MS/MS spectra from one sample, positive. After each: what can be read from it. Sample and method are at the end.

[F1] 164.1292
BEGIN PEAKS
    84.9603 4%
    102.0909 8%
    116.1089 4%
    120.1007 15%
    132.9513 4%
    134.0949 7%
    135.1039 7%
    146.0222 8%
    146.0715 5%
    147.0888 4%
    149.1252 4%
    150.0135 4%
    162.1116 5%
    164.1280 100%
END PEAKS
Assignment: No confident match or formula. Elutes at 18 s.

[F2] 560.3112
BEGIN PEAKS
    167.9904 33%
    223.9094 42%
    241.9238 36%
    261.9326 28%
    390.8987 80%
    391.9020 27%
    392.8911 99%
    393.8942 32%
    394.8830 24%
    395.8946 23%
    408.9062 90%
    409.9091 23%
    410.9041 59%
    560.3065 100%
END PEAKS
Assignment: No confident match or formula. Elutes at 302 s.

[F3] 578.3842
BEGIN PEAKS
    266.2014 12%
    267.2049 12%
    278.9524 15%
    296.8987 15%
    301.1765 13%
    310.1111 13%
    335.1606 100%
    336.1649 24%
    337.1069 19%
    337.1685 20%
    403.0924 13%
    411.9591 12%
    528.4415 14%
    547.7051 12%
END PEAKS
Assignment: Candidate ion formulas, none certain: C29H57NO8P+ (score 0.17, explains 60%). Elutes at 490 s.

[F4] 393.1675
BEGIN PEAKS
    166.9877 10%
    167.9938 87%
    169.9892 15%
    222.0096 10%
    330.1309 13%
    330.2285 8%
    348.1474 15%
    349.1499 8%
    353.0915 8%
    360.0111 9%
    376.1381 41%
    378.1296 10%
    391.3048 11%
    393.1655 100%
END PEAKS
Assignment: Losses from the precursor: NH3 to 376.1381. Elutes at 515 s.

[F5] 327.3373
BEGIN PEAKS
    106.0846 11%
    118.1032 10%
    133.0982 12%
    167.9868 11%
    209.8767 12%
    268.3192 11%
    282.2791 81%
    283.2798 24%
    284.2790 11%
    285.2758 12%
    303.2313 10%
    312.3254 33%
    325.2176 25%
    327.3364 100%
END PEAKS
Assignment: Losses from the precursor: C2H7N to 282.2791. Low-mass fragments fit 106.0846 C4H12NO2+. Elutes at 547 s.

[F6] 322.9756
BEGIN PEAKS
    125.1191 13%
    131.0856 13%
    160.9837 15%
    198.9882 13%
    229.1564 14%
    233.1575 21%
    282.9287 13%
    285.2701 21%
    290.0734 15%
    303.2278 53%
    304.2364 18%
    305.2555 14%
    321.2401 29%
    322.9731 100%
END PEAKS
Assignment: The ion is C14H8N2NaS3+. This ion alone may not settle the call. Much of the strong signal is not assigned to this ion. Elutes at 585 s.

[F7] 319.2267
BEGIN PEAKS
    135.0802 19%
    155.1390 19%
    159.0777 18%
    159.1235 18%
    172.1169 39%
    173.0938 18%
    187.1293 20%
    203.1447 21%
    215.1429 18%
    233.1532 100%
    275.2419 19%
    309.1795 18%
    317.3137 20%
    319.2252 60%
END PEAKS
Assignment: Tentative composition C20H31O3+. Much of the strong signal is not assigned to this ion. Elutes at 587 s.

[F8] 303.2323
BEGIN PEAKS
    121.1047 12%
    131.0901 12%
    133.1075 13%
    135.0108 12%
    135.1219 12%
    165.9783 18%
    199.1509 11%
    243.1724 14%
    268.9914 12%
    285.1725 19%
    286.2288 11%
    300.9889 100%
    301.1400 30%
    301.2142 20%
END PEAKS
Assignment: Tentative composition C20H31O2+. A better scan would help confirm this. Much of the strong signal is not assigned to this ion. Elutes at 593 s.

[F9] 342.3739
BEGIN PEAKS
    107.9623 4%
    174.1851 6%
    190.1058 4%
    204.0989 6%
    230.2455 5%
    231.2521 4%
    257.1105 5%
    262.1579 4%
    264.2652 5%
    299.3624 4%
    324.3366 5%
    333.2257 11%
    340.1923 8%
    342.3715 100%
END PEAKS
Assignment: Low-mass fragments fit 174.1851 C10H24NO+. Elutes at 604 s.

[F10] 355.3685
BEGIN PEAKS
    106.0837 15%
    133.0868 10%
    156.0774 9%
    165.0874 8%
    181.1584 10% [C12H21O+]
    210.1855 10%
    265.2151 10%
    310.3101 100% [C20H40NO+ loss of C2H7N]
    311.3105 54%
    314.3395 13% [C20H44NO+ loss of C2H3N]
    335.2673 9%
    343.1071 8%
    353.3513 13%
    355.3655 96% [C22H47N2O+ (precursor)]
END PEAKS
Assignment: Tentative composition C22H47N2O+. A better scan would help confirm this. Elutes at 608 s.
Candidates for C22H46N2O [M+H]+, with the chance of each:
14% N-[2-(dimethylamino)ethyl]octadecanamide, CCCCCCCCCCCCCCCCCC(=O)NCCN(C)C
86% something else

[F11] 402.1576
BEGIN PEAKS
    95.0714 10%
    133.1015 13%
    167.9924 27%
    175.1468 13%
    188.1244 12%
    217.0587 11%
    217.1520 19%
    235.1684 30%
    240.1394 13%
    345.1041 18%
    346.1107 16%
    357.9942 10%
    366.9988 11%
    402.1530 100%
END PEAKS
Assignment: No confident match or formula. Elutes at 612 s.

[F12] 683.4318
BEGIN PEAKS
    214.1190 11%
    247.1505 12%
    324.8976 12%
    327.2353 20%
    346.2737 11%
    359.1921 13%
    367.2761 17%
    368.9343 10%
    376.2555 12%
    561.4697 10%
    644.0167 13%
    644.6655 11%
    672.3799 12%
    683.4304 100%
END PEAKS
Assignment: Tentative composition C35H64NaO11+. This ion alone may not settle the call. Elutes at 615 s.

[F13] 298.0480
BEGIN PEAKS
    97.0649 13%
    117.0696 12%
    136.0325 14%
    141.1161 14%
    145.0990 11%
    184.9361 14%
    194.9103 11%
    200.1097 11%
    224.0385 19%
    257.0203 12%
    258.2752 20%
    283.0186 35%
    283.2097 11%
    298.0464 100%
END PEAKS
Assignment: Unknown. Elutes at 622 s.

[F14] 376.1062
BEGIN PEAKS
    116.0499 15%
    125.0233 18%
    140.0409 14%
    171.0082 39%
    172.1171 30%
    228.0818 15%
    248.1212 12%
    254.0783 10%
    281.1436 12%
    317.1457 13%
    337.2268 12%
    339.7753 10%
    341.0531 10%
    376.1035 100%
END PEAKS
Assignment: Candidate ion formulas, none certain: C19H22NO3S2+ (score 0.15, explains 60%). Elutes at 624 s.

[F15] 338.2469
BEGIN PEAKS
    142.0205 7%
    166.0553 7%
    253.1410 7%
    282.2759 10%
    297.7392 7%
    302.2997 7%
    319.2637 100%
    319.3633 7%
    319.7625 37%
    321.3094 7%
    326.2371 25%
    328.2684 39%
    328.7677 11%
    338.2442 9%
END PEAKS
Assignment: No confident match or formula. Elutes at 646 s.

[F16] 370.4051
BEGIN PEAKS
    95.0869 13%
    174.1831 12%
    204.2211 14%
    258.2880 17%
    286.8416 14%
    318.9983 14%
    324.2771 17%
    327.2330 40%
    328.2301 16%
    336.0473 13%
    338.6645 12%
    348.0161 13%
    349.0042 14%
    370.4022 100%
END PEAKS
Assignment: Low-mass fragments fit 174.1831 C10H24NO+, 95.0869 C7H11+. Elutes at 664 s.

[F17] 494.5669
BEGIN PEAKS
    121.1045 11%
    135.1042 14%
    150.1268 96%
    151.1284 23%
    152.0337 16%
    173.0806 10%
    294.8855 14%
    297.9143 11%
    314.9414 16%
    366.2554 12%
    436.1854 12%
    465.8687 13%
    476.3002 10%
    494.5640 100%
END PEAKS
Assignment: Candidate ion formulas, none certain: C34H72N+ (score 0.10, explains 26%). Elutes at 689 s.

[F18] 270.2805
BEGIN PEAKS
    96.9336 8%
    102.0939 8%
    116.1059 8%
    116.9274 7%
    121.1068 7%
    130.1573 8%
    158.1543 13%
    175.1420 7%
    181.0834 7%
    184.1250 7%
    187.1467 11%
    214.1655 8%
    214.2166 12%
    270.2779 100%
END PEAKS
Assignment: Tentative composition C17H36NO+. Elutes at 703 s.

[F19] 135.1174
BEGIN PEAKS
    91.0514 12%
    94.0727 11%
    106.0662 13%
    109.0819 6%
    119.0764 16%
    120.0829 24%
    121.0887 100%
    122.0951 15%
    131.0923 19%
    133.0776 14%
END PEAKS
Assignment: Tentative composition C10H15+. A better scan would help confirm this. Much of the strong signal is not assigned to this ion. Elutes at 715 s.

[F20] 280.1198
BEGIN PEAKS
    135.0087 10%
    162.0055 9%
    167.9936 100% [C7H6NS2+]
    168.9967 17%
    169.9480 7%
    169.9843 8%
    170.1660 7%
    172.1161 9% [C9H18NS+]
    200.0199 17%
    217.8660 8%
    226.0100 7%
    234.1026 11%
    278.0559 18%
    280.1190 56% [C15H22NS2+ (precursor)]
END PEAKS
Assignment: Tentative composition C15H22NS2+. A better scan would help confirm this. Elutes at 760 s.

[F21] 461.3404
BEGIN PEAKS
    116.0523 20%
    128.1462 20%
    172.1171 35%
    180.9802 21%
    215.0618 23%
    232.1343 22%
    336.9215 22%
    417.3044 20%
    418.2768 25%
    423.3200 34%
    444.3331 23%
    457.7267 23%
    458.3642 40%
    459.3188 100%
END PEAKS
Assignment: Unknown. Elutes at 792 s.

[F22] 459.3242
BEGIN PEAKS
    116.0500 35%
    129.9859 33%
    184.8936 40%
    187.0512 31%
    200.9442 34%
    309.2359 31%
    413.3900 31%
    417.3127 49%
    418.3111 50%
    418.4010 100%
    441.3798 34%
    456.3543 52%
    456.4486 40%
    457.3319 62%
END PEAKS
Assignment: Losses from the precursor: C2H2O to 417.3127. Elutes at 809 s.

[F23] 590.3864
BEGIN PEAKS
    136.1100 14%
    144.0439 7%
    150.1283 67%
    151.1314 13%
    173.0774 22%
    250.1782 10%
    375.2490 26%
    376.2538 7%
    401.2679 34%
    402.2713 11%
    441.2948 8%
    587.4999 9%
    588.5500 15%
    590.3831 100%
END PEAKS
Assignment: Low-mass fragments fit 150.1283 C10H16N+. Elutes at 814 s.

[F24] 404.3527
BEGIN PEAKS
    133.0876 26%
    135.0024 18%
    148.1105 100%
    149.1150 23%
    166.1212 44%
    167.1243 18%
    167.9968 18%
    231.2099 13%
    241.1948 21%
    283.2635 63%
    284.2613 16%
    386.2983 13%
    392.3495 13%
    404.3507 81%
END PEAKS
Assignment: Tentative composition C26H46NO2+. Elutes at 839 s.

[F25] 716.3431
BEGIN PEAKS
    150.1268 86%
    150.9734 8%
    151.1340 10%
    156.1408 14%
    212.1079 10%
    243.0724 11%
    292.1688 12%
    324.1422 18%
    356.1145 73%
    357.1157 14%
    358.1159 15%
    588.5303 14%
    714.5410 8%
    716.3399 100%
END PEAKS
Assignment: Candidate ion formulas, none certain: C41H50NO10+ (score 0.15, explains 72%). Elutes at 845 s.

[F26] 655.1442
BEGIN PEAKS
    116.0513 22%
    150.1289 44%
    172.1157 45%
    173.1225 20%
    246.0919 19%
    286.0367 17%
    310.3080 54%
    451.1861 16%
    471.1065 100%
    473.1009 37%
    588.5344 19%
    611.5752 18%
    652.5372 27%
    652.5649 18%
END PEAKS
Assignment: Low-mass fragments fit 150.1289 C10H16N+. Elutes at 858 s.

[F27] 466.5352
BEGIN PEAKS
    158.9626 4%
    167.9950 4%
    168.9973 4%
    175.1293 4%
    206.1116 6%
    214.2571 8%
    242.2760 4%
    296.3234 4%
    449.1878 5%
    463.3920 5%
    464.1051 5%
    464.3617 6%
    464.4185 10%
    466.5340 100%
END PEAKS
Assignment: Tentative composition C32H68N+. A better scan would help confirm this. Elutes at 863 s.

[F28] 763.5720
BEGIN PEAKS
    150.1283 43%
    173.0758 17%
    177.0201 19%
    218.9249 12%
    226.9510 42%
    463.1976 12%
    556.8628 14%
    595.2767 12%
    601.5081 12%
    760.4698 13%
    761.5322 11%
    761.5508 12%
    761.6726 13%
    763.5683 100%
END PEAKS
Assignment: Low-mass fragments fit 150.1283 C10H16N+. Elutes at 865 s.

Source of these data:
Source: Actinomyces sp. XH001
Mass spectrometer: maXis
Material: biofilm extract
Data set: LCMS data from oral isolates during in vitro metabolism of sugar and lactate
